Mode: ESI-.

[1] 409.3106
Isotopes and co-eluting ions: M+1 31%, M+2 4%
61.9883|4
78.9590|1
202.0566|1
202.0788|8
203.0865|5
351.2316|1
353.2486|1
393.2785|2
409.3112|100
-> Best ion formula, uncertain: C28H41O2-. Observed at 2.8 min. Collision energy 33.

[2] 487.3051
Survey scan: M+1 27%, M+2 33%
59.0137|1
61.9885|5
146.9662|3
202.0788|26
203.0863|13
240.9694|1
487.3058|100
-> By mass alone: 59.0137 C2H3O2-. Tentative formulas, best first: C23H44N4O5P-, score 0.16. Observed at 2.8 min. Collision energy 33.

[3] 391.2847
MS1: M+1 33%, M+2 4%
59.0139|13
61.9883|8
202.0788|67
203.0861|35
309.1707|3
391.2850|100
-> The ion is C24H39O4-. A better scan would help confirm this. Observed at 2.9 min. Collision energy 33.

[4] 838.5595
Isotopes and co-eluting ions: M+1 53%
59.0138|38 <C2H3O2->
78.9591|15 <O3P->
168.0428|6
202.0788|100
203.0865|55
253.2165|32 <C16H29O2->
255.2334|16 <C16H31O2->
277.2173|15 <C18H29O2->
279.2335|18 <C18H31O2->
301.2188|14
303.2330|72 <C20H31O2->
764.5227|86
765.5259|5
838.5614|44 <C44H82NNaO10P- (precursor)>
-> Best ion formula, uncertain: C44H82NNaO10P-. This ion alone may not settle the call. (p = 0.89). Observed at 2.6 min. Collision energy 33.

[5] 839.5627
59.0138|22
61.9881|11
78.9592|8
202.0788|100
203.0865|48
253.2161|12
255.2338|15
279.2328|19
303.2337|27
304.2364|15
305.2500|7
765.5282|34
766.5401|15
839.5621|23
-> The ion is C46H81NO10P-. Class: Glycerophospholipids. The selected precursor is its M+1 isotope peak. (p = 0.93). Observed at 2.6 min. Collision energy 33.

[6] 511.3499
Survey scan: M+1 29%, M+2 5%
59.0138|30 <C2H3O2->
83.0502|5 <C5H7O->
202.0788|11
203.0863|6
451.3282|100 <C24H43N4O4->
511.3492|25 <C26H47N4O6- (precursor)>
-> Best ion formula, uncertain: C26H47N4O6-. Class: Lactams. (p = 0.85). Observed at 2.9 min. Collision energy 33.

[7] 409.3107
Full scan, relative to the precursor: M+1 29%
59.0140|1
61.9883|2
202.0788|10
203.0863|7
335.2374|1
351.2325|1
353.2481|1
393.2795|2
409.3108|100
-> Best ion formula, uncertain: C28H41O2-. Observed at 2.9 min. Collision energy 33.

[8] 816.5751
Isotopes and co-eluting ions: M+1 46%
61.9884|81
202.0788|100
203.0864|50
255.2328|13 <C16H31O2->
256.2372|9
279.2318|7
280.2362|5
281.2479|11 <C18H33O2->
282.2524|8
303.2357|6
305.2488|7 <C20H33O2->
745.5566|9
767.5399|6
769.5576|9
-> The ion is C44H83NO10P-. Class: Glycerophospholipids. A better scan would help confirm this. (p = 0.97). Observed at 2.6 min. Collision energy 33.

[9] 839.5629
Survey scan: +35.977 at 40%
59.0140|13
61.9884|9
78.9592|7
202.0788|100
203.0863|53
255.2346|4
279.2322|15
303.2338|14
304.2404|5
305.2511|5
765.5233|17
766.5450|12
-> Probably PC 36:5, C44H78NO8P, as [M+CH3COO]-. The selected precursor is its M+1 isotope peak. (p = 0.88). Observed at 2.8 min. Collision energy 33.

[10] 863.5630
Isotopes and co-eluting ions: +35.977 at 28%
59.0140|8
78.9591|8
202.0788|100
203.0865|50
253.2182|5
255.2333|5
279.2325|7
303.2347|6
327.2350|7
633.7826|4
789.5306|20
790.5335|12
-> Probably PC 38:7, C46H78NO8P, as [M+CH3COO]-. The selected precursor is its M+1 isotope peak. (p = 0.84). Observed at 2.5 min. Collision energy 33.

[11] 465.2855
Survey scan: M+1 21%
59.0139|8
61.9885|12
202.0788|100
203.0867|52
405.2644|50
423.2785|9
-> Mass differences fit C2H4O2 to 405.2644. By mass alone: 59.0139 C2H3O2-. Observed at 2.7 min. Collision energy 33.

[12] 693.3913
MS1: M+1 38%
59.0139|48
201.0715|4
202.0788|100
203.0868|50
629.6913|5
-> By mass alone: 59.0139 C2H3O2-. Tentative formulas, best first: C43H53N2O6-, score 0.19. Observed at 2.4 min. Collision energy 33.

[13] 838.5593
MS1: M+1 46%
59.0138|26 <C2H3O2->
61.9886|4
78.9589|12 <O3P->
168.0438|4
202.0788|100
203.0864|65
253.2168|47 <C16H29O2->
255.2322|7 <C16H31O2->
259.2419|8
301.2176|5 <C20H29O2->
303.2330|76 <C20H31O2->
478.2867|4
764.5233|70
838.5607|37 <C44H82NNaO10P- (precursor)>
-> Best ion formula, uncertain: C44H82NNaO10P-. This ion alone may not settle the call. (p = 0.88). Observed at 3.0 min. Collision energy 33.

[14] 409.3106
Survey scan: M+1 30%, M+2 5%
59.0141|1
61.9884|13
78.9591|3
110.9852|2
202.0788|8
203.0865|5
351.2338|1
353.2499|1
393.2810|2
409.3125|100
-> Best ion formula, uncertain: C28H41O2-. Observed at 2.5 min. Collision energy 33.

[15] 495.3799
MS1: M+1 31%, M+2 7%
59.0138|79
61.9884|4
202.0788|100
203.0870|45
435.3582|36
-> Mass differences fit C2H4O2 to 435.3582. By mass alone: 59.0138 C2H3O2-. Observed at 2.4 min. Collision energy 33.

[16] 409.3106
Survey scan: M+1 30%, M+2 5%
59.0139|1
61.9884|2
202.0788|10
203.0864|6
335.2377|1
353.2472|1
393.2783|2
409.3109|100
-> Best ion formula, uncertain: C28H41O2-. Observed at 3.0 min. Collision energy 33.

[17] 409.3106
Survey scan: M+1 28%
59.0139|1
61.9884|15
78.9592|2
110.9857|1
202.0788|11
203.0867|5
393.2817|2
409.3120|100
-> Best ion formula, uncertain: C28H41O2-. Observed at 2.6 min. Collision energy 33.

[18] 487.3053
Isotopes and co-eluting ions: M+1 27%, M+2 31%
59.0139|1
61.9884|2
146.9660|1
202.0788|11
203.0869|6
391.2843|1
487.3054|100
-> By mass alone: 59.0139 C2H3O2-. Tentative formulas, best first: C23H44N4O5P-, score 0.40. Observed at 2.9 min. Collision energy 33.

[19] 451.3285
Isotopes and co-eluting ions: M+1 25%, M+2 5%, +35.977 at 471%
61.9884|3
81.0347|2 <C5H5O->
83.0502|10 <C5H7O->
202.0788|31
203.0864|15
207.1496|1 <C12H19N2O->
225.1611|4 <C12H21N2O2->
367.2684|2
368.9188|1
433.3186|4 <C24H41N4O3->
451.3289|100 <C24H43N4O4- (precursor)>
-> [M-H]- of C24H44N4O4; best candidate, uncertain: O=C1CCCCC(=O)NCCCCCCNC(=O)CCCCC(=O)NCCCCCCN1. This ion alone may not settle the call. (p = 0.60). Observed at 2.9 min. Collision energy 33.

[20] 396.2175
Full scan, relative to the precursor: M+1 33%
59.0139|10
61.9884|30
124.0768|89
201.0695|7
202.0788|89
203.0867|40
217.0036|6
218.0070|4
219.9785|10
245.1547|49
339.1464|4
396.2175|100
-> Tentative formulas, best first: C24H30NO4-, score 0.84. If C24H30NO4-: fragment formulas: 245.1547 C16H21O2-, 124.0768 C7H10NO-, 59.0139 C2H3O2-. Observed at 2.9 min. Collision energy 33.

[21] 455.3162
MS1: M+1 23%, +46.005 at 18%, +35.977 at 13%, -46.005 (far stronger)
59.0139|6 <C2H3O2->
61.9886|5
202.0788|100
203.0863|56
411.2904|5 <C27H39O3->
455.3178|91 <C29H43O4- (precursor)>
-> Best ion formula, uncertain: C29H43O4-. Class: Benzene and substituted derivatives. This ion alone may not settle the call. (p = 0.67). Observed at 2.4 min. Collision energy 33.

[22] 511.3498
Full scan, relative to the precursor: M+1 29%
59.0138|31 <C2H3O2->
83.0503|5 <C5H7O->
202.0788|19
203.0864|10
451.3283|100 <C24H43N4O4->
511.3496|26 <C26H47N4O6- (precursor)>
-> Best ion formula, uncertain: C26H47N4O6-. Class: Lactams. (p = 0.85). Observed at 2.8 min. Collision energy 33.

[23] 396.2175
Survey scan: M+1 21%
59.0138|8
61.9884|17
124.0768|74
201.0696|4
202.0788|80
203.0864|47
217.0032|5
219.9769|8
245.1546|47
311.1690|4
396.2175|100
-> Tentative formulas, best first: C24H30NO4-, score 0.86. If C24H30NO4-: assigned ions: 245.1546 C16H21O2-, 124.0768 C7H10NO-, 59.0138 C2H3O2-. Observed at 2.4 min. Collision energy 33.

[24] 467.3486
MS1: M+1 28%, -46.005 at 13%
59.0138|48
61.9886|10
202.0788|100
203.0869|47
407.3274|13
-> Mass differences fit C2H4O2 to 407.3274. By mass alone: 59.0138 C2H3O2-. Observed at 2.4 min. Collision energy 33.

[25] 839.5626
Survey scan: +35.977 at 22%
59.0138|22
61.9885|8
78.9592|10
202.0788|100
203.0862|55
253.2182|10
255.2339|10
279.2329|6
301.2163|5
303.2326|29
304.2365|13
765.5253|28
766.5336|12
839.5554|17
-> Probably PC 36:5, C44H78NO8P, as [M+CH3COO]-. The selected precursor is its M+1 isotope peak. (p = 0.87). Observed at 2.7 min. Collision energy 33.

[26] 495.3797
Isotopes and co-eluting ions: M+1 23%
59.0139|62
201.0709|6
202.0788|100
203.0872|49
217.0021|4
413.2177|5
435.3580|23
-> Mass differences fit C2H4O2 to 435.3580. By mass alone: 59.0139 C2H3O2-. Observed at 2.5 min. Collision energy 33.

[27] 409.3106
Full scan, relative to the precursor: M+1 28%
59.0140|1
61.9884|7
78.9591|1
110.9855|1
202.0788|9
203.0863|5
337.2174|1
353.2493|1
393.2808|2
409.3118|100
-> Best ion formula, uncertain: C28H41O2-. Observed at 2.7 min. Collision energy 33.

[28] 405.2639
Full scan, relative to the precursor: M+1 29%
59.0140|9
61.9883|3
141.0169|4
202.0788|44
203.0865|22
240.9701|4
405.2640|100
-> By mass alone: 59.0140 C2H3O2-. Tentative formulas, best first: C24H37O5-, score 0.41. Observed at 2.6 min. Collision energy 33.

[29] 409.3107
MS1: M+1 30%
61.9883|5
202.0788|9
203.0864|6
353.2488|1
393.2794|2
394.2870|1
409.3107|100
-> Best ion formula, uncertain: C28H41O2-. Observed at 2.7 min. Collision energy 33.

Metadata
MS platform: Thermo Orbitrap Exploris 120
Study design: Tests whether loss of TIGAR in intestinal epithelium changes glycolysis and pentose phosphate pathway metabolites in mouse colon. Colon tissue from floxed control and epithelium-specific TIGAR knockout mice was compared with and without DSS-induced colitis, 3 mice per group.
Run type: pooled QC
Run details: chromatography: HILIC; ACQUITY UPLC BEH Amide (150 x 2.1 mm, 1.7 μm); material: Colon
Dataset: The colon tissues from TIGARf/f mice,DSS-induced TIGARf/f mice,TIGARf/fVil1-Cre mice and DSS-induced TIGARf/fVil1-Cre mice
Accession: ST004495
